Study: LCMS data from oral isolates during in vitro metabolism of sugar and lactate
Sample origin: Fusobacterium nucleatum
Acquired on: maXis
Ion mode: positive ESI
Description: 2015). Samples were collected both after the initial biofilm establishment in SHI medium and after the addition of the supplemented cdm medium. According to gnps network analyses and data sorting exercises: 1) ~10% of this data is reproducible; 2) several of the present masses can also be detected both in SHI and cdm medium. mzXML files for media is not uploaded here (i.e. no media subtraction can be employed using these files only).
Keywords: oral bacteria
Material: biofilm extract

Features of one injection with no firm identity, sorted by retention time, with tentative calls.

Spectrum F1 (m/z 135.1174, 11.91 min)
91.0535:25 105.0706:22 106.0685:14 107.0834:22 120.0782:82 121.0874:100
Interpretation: Ion formula probably C10H15+. A better scan would help confirm this. Some main peaks are unassigned, so the spectrum may be mixed.

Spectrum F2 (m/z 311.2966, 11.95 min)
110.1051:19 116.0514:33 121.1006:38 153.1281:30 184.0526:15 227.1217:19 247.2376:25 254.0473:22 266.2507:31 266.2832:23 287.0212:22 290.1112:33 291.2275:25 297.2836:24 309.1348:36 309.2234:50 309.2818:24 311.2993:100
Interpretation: Ion formula probably C20H39O2+. A better scan would help confirm this.

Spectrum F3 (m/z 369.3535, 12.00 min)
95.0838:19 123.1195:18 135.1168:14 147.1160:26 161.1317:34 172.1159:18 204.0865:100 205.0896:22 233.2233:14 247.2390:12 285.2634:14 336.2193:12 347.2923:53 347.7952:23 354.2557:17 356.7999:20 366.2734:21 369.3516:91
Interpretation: Composition C27H45+; not identified further. A better scan would help confirm this. Some main peaks are unassigned, so the spectrum may be mixed.

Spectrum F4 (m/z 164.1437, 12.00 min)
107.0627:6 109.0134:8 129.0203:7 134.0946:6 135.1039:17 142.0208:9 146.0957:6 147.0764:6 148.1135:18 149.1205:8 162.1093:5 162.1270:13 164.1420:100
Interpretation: Ion C11H18N+, likely [M+H]+ of C11H17N; structure open.

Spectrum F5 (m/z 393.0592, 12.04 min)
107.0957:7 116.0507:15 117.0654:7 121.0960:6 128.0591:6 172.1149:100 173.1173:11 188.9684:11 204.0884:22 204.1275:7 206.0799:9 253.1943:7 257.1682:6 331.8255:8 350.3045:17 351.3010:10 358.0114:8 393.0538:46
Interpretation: No formula scored well. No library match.

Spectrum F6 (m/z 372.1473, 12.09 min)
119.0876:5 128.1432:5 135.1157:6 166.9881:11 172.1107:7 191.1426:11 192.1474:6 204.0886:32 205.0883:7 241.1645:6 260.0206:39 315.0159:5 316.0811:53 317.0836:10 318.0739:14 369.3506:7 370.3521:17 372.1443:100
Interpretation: Neutral losses: C4H8 to 316.0811. By mass alone: 128.1432 C8H18N+. No formula scored well. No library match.

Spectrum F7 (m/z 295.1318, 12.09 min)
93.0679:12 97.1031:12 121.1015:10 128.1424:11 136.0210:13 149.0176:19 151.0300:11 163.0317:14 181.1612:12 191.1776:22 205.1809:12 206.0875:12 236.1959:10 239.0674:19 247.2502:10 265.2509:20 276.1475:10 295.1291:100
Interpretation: Neutral losses: C4H8 to 239.0674. By mass alone: 128.1424 C8H18N+, 121.1015 C9H13+. No formula scored well. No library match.

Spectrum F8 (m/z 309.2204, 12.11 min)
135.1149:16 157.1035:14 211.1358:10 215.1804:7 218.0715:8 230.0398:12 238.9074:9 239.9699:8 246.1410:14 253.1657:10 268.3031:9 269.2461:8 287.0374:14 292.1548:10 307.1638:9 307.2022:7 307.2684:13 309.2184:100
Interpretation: Composition C20H30NaO+; not identified further. Another ion of the same compound would help confirm this.

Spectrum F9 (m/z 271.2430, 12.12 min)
95.0873:11 103.0545:12[C8H7+] 104.0611:11 105.0704:9[C8H9+] 119.0858:100[C9H11+] 120.0921:16 123.1169:13[C9H15+] 137.1374:10 145.1063:10 149.1356:11 163.1465:32[C12H19+] 187.1448:16 189.1609:16 198.0795:9 217.1971:16[C16H25+ (loss of C4H6)] 228.1842:13 254.2466:9 271.2409:32[C20H31+ precursor]
Interpretation: Ion formula probably C20H31+. A better scan would help confirm this.

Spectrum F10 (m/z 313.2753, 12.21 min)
97.1018:6[C7H13+] 111.1178:16[C8H15+] 113.0949:13[C7H13O+] 134.1069:5 137.0955:9[C9H13O+] 161.1316:7[C12H17+] 179.1832:5 185.1664:5 193.1501:7 245.2264:11[C18H29+ (loss of CH8O3)] 253.2500:26[C17H33O+ (loss of C2H4O2)] 263.2367:15[C18H31O+ (loss of CH6O2)] 264.2420:7 281.2469:30[C18H33O2+ (loss of CH4O)] 282.2468:10 299.2575:100[C18H35O3+ (loss of CH2)] 300.2619:14 313.2715:9[C19H37O3+ precursor]
Interpretation: Ion C19H37O3+, likely [M+H]+ of C19H36O3; structure open.
Ranked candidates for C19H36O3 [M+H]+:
  Methyl 10-oxooctadecanoate, CCCCCCCCC(=O)CCCCCCCCC(=O)OC, p=30%
  none of these, p=70%

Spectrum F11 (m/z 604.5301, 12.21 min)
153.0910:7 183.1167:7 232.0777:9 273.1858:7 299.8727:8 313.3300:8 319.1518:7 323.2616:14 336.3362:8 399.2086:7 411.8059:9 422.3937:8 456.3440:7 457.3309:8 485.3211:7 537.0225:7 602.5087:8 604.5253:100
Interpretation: Composition C36H71NNaO4+; not identified further. Another ion of the same compound would help confirm this.

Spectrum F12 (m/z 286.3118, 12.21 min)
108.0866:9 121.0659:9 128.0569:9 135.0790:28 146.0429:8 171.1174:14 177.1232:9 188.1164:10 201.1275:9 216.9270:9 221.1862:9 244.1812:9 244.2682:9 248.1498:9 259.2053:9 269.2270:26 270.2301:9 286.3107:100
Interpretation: Ion formula probably C18H40NO+. A better scan would help confirm this.

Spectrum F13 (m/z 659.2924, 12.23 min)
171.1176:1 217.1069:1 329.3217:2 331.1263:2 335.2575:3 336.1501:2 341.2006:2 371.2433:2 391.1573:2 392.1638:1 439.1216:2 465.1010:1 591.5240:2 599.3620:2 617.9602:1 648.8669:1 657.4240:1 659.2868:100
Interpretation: Ion formula probably C33H50NaO8P2+. Another ion of the same compound would help confirm this.

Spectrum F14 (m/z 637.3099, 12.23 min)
147.1152:10[C11H15+] 148.1219:3 175.0152:3[C6H8O4P+] 189.1658:5 239.0493:4 260.9937:4 337.0241:41 338.0283:5 393.0844:26[C15H23O8P2+] 394.0900:4 469.1171:11[C21H27O8P2+] 525.1787:23[C25H35O8P2+] 526.1786:4 527.1777:4 581.2426:28[C29H43O8P2+ (loss of C4H8)] 582.2436:13 583.2437:6 637.3025:100[C33H51O8P2+ precursor]
Interpretation: Ion formula probably C33H51O8P2+.
Ranked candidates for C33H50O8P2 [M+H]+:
  CC(C)(C)c1ccc(OP2(=O)OCC3(CO2)COP(=O)(Oc2ccc(C(C)(C)C)cc2C(C)(C)C)OC3)c(C(C)(C)C)c1, p=47%
  none of these, p=53%

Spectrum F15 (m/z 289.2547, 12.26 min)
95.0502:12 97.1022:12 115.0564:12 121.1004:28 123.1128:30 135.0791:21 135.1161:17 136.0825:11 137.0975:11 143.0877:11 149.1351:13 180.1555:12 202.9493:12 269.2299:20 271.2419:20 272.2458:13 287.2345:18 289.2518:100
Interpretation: Composition C20H33O+; not identified further.
